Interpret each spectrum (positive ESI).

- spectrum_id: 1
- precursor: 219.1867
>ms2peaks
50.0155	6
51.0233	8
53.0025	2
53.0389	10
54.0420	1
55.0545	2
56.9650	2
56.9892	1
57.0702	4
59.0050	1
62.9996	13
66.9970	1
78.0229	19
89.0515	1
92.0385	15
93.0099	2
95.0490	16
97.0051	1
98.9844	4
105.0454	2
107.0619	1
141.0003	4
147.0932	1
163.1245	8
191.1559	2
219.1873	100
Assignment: [M+H]+ of C12H27OP, probably Tributylphosphine oxide, CCCCP(=O)(CCCC)CCCC. Elutes at 11.1 min.
Structure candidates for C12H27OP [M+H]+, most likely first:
78% Tributylphosphine oxide, CCCCP(=O)(CCCC)CCCC
6% 1-[bis(2-methylpropyl)phosphoryl]-2-methylpropane, CC(C)CP(=O)(CC(C)C)CC(C)C
16% other

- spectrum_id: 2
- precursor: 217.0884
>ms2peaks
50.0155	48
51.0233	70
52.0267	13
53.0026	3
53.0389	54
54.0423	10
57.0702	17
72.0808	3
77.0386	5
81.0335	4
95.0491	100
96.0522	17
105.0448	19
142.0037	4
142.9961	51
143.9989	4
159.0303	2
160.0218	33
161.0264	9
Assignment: Tentative formulas, best first: C10H17O3S+ 0.20. By mass alone: 95.0491 C6H7O+, 57.0702 C4H9+, 53.0389 C4H5+, 51.0233 C4H3+. Elutes at 11.1 min.

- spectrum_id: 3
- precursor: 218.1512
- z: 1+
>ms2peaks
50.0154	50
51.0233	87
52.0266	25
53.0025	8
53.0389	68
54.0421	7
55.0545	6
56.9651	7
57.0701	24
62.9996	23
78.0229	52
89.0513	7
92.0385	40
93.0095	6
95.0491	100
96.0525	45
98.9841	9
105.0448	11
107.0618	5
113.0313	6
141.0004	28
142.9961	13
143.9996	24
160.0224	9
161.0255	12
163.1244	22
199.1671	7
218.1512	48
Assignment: Likely formula C12H21NO ([M+Na]+, ion C12H21NNaO+). Another ion of the same compound would help confirm this. Elutes at 11.1 min.

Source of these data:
Source: Homo sapiens
MS platform: Q Exactive
Study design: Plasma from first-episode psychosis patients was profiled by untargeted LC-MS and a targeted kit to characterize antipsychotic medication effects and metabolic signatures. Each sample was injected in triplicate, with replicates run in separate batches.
Clinical group: first episode psychosis
Material: plasma
Study: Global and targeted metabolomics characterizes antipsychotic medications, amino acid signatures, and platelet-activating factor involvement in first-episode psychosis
